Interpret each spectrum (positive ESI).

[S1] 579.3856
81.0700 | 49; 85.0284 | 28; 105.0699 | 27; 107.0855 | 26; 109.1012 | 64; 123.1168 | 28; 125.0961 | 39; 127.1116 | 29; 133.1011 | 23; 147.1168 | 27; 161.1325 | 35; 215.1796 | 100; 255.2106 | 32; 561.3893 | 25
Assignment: Fragments with one fitting formula: 161.1325 C12H17+, 147.1168 C11H15+, 133.1011 C10H13+, 127.1116 C8H15O+, 125.0961 C8H13O+, 123.1168 C9H15+, 109.1012 C8H13+, 107.0855 C8H11+, 105.0699 C8H9+, 85.0284 C4H5O2+, 81.0700 C6H9+. Candidate ion formulas, none certain: C28H55N2O10+ (95% of fragment height). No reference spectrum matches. It comes off at 9.3 min.

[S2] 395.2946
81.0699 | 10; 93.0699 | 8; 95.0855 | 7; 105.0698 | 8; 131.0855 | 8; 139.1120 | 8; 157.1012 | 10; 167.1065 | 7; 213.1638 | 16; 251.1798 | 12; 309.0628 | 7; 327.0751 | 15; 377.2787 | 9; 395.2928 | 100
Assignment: Fragments with one fitting formula: 157.1012 C12H13+, 139.1120 C9H15O+, 131.0855 C10H11+, 105.0698 C8H9+, 95.0855 C7H11+, 93.0699 C7H9+, 81.0699 C6H9+. No formula scored well. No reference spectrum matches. It comes off at 9.3 min.

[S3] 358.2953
81.0700 | 12 <C6H9+>; 93.0698 | 11 <C7H9+>; 97.1012 | 44 <C7H13+>; 109.1011 | 10 <C8H13+>; 114.1277 | 100 <C7H16N+>; 119.0855 | 16 <C9H11+>; 143.1430 | 30 <C9H19O+>; 182.1176 | 40 <C10H16NO2+>; 198.1487 | 13 <C11H20NO2+>; 200.1281 | 16 <C10H18NO3+>; 294.2420 | 17 <C18H32NO2+ (C2H8O2 lost)>; 295.2262 | 24 <C18H31O3+ (C2H9NO lost)>; 312.2526 | 51 <C18H34NO3+ (C2H6O lost)>; 358.2953 | 43 <precursor>
Assignment: Ion formula C20H40NO4+; adduct and structure open. This scan alone may not settle the call. It comes off at 9.3 min.

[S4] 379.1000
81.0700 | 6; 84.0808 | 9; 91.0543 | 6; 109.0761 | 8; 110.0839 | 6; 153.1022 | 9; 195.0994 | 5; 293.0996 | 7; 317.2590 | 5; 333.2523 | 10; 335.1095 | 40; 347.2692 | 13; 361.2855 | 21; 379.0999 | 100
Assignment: Precursor loses CO2 to 335.1095, C3H2O3 to 293.0996. Fragments with one fitting formula: 153.1022 C8H13N2O+, 109.0761 C6H9N2+, 91.0543 C7H7+, 84.0808 C5H10N+, 81.0700 C6H9+. No formula scored well. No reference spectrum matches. It comes off at 9.3 min.

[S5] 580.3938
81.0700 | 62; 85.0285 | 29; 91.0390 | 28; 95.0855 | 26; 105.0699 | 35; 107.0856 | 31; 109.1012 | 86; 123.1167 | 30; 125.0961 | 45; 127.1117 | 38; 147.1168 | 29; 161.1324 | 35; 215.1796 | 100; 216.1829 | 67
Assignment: Fragments with one fitting formula: 161.1324 C12H17+, 147.1168 C11H15+, 127.1117 C8H15O+, 125.0961 C8H13O+, 123.1167 C9H15+, 109.1012 C8H13+, 107.0856 C8H11+, 105.0699 C8H9+, 95.0855 C7H11+, 91.0390 C3H7O3+, 85.0285 C4H5O2+, 81.0700 C6H9+. Candidate ion formulas, none certain: C31H54N3O7+ (96% of fragment height). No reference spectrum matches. It comes off at 9.3 min.

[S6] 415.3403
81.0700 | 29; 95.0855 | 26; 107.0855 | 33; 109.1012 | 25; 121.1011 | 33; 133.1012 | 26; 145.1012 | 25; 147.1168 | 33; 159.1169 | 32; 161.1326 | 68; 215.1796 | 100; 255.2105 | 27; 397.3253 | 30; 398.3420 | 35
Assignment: Best ion formula, uncertain: C27H44NO2+. The selected precursor is its M+1 isotope peak. It comes off at 9.3 min.

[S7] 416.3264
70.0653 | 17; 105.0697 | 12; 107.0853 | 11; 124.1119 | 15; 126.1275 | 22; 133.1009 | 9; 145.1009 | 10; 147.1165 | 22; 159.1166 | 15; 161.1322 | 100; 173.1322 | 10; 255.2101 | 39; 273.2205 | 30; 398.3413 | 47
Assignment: Fragments with one fitting formula: 173.1322 C13H17+, 161.1322 C12H17+, 159.1166 C12H15+, 147.1165 C11H15+, 145.1009 C11H13+, 133.1009 C10H13+, 126.1275 C8H16N+, 124.1119 C8H14N+, 107.0853 C8H11+, 105.0697 C8H9+, 70.0653 C4H8N+. No formula scored well. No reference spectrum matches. It comes off at 9.3 min.

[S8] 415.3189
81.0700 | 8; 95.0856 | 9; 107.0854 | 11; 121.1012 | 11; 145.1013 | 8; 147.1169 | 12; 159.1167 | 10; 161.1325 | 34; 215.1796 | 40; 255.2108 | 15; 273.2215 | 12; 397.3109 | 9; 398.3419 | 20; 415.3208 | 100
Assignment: Fragments with one fitting formula: 161.1325 C12H17+, 159.1167 C12H15+, 147.1169 C11H15+, 145.1013 C11H13+, 121.1012 C9H13+, 107.0854 C8H11+, 95.0856 C7H11+, 81.0700 C6H9+. No formula scored well. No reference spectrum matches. It comes off at 9.3 min.

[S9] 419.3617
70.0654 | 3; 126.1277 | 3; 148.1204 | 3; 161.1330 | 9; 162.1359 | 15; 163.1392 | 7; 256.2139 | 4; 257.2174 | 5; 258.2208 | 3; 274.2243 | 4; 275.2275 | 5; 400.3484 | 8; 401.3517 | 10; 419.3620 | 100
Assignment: Precursor loses H2O to 401.3517. Candidate ion formulas, none certain: C26H47N2O2+ (61% of fragment height). If right, neutral C26H46N2O2, [M+H]+. Under C26H47N2O2+: fragments: 401.3517 C26H45N2O+, 258.2208 C18H28N+, 161.1330 C12H17+, 126.1277 C8H16N+, 70.0654 C4H8N+. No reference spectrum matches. It comes off at 9.3 min.

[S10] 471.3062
81.0701 | 16 <C6H9+>; 84.0445 | 38 <C4H6NO+>; 93.0700 | 16 <C7H9+>; 95.0855 | 43 <C7H11+>; 130.0498 | 57 <C5H8NO3+>; 147.0763 | 22 <C5H11N2O3+>; 184.1330 | 15 <C10H18NO2+>; 202.1439 | 18 <C10H20NO3+>; 309.2299 | 17 <C18H31NO3+•>; 342.2640 | 14 <C19H36NO4+>; 358.2375 | 16 <C22H32NO3+>; 422.2533 | 20 <C23H36NO6+ (CH7NO lost)>; 439.2803 | 26 <C23H39N2O6+ (CH4O lost)>; 471.3065 | 100 <precursor>
Assignment: Best ion formula, uncertain: C24H43N2O7+. It comes off at 9.6 min.

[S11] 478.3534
81.0700 | 3; 91.0541 | 4 <C7H7+>; 93.0699 | 9 <C7H9+>; 97.1012 | 12 <C7H13+>; 121.0648 | 100 <C8H9O+>; 136.0618 | 10; 143.1431 | 7 <C9H19O+>; 234.1853 | 14 <C15H24NO+>; 302.1745 | 12; 312.2528 | 4; 318.2070 | 3; 320.1854 | 22 <C18H26NO4+>; 432.3106 | 14 <C26H42NO4+ (C2H6O lost)>; 478.3532 | 71 <precursor>
Assignment: Ion C28H48NO5+, likely [M+H]+ of C28H47NO5; structure open. It comes off at 9.6 min.

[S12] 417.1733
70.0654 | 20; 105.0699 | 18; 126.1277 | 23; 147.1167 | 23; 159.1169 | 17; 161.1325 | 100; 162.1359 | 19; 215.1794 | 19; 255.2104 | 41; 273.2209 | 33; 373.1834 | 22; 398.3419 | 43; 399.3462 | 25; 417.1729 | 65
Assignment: Precursor loses CO2 to 373.1834. Fragments with one fitting formula: 161.1325 C12H17+, 159.1169 C12H15+, 147.1167 C11H15+, 126.1277 C8H16N+, 105.0699 C8H9+, 70.0654 C4H8N+. No formula scored well. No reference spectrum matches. It comes off at 9.6 min.

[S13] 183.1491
72.0811 | 100 <C4H10N+>; 81.0701 | 3; 95.0855 | 4; 101.9499 | 13; 113.9637 | 8; 118.9673 | 2; 119.9604 | 11; 123.0804 | 7 <C8H11O+ (C2H8N2 lost)>; 131.9743 | 5; 137.9710 | 19; 155.9824 | 7; 156.1384 | 7 <C9H18NO+ (HCN lost)>; 160.9872 | 3
Assignment: Ion C10H19N2O+, likely [M+H]+ of C10H18N2O; structure open. It comes off at 9.6 min.

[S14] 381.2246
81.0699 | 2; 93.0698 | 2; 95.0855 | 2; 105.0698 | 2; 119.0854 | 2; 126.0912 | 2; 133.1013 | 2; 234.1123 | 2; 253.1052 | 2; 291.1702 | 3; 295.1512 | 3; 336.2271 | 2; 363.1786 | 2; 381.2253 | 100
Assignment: Fragments with one fitting formula: 133.1013 C10H13+, 126.0912 C7H12NO+, 119.0854 C9H11+, 105.0698 C8H9+, 95.0855 C7H11+, 93.0698 C7H9+, 81.0699 C6H9+. No formula scored well. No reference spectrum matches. It comes off at 9.6 min.

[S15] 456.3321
81.0700 | 11 <C6H9+>; 86.0602 | 10 <C4H8NO+>; 91.0541 | 10 <C7H7+>; 95.0855 | 33 <C7H11+>; 98.0600 | 39 <C5H8NO+>; 133.1013 | 20 <C10H13+>; 135.0677 | 13 <C8H9NO+•>; 137.0963 | 11 <C9H13O+>; 191.1433 | 11 <C13H19O+>; 209.1534 | 14 <C13H21O2+>; 232.1334 | 12 <C14H18NO2+>; 314.1949 | 18 <C16H28NO5+>; 424.3053 | 16 <C24H42NO5+ (CH4O lost)>; 456.3314 | 100 <precursor>
Assignment: Best ion formula, uncertain: C25H46NO6+. It comes off at 9.6 min.

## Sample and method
Organism: Solanum lycopersicum
MS platform: Q Exactive
Study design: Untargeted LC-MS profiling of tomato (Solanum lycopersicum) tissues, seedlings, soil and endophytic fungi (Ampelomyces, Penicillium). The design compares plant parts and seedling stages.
Extract: methanol-water (1:1)
Material: Seedling
Method: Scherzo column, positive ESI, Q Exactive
Time: 48h
Study: Tomato Endophyte Positive Mode
Tags: Tomato, Endophyte
